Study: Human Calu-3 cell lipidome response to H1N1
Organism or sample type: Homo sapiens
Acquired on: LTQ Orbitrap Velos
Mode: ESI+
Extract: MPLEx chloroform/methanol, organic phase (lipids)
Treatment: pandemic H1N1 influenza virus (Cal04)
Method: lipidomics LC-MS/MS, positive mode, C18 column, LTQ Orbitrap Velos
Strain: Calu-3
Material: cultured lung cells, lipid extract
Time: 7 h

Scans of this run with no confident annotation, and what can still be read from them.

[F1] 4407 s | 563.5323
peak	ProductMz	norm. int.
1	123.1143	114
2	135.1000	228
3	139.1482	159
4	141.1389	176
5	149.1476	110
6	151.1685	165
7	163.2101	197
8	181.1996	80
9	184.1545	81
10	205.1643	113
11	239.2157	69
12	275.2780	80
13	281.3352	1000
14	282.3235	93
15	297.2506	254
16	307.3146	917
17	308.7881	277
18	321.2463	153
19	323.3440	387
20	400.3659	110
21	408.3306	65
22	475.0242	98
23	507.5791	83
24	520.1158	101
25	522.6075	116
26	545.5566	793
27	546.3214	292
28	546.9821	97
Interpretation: Small ions: 141.1389 C8H17N2+, 139.1482 C10H19+. No confident formula. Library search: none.

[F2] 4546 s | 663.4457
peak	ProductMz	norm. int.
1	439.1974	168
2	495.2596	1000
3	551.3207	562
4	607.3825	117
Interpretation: Neutral losses: C4H8 to 607.3825. Formula candidates: C38H63O9+ (score 0.63, explains 96%). The first would be C38H62O9 as [M+H]+. Assuming C38H63O9+: main product ions: 607.3825 C34H55O9+, 551.3207 C30H47O9+, 495.2596 C26H39O9+, 439.1974 C22H31O9+. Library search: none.

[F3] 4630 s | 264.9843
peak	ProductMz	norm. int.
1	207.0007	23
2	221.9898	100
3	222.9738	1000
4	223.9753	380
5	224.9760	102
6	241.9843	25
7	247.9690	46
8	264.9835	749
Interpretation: Likely inorganic or metal-containing ion.

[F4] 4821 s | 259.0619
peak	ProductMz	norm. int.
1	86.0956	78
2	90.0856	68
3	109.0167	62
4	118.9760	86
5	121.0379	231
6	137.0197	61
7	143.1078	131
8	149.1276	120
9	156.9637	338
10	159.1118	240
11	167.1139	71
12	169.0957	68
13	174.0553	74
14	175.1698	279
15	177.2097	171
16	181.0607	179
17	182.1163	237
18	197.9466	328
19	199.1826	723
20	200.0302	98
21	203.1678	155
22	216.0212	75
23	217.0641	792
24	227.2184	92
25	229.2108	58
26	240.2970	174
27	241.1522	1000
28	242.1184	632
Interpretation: No confident formula. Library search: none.

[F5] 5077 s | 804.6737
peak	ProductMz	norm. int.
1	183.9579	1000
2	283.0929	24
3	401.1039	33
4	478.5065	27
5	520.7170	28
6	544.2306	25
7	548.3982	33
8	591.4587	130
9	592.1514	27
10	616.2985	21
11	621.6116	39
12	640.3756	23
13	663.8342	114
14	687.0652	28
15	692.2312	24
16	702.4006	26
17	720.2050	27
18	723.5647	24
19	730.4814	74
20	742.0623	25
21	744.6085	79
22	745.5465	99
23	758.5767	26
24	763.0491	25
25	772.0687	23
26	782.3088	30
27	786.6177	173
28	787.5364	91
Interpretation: Tentative composition C46H93NO7P+. The selected precursor is its M+2 isotope peak.

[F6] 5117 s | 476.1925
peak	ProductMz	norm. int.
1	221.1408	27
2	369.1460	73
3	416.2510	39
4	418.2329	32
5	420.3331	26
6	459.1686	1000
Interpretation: Formula candidates: C23H31N3O6P+ (score 0.20, explains 46%); C24H31ClN3O5+ (score 0.08, explains 46%). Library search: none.

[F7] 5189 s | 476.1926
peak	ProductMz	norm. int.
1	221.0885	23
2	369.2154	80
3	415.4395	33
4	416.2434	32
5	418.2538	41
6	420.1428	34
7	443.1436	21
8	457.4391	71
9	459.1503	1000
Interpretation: Formula candidates: C24H30NO9+ (score 0.30, explains 41%). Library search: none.

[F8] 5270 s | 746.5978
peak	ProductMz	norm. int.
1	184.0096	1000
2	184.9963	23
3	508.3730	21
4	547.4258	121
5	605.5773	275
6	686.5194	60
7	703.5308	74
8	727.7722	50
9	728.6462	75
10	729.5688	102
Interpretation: Neutral losses: NH3 to 729.5688, C2H8NO4P to 605.5773. No confident formula. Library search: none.

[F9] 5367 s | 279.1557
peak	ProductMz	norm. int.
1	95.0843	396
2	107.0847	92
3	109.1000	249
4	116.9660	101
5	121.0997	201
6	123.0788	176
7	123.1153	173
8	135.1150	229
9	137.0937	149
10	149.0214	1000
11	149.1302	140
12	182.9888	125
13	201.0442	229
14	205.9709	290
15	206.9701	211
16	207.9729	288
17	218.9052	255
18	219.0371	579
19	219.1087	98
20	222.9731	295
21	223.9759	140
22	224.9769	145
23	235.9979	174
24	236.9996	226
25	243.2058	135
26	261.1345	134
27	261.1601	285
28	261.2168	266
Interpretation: Small ions: 107.0847 C8H11+. No confident formula. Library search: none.

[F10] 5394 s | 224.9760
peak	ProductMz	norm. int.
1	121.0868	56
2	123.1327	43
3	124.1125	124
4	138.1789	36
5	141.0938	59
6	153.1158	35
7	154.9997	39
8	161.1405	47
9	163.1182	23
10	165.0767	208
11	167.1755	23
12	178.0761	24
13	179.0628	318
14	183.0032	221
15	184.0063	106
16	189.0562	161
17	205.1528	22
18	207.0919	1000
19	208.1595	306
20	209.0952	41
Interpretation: No confident formula. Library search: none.
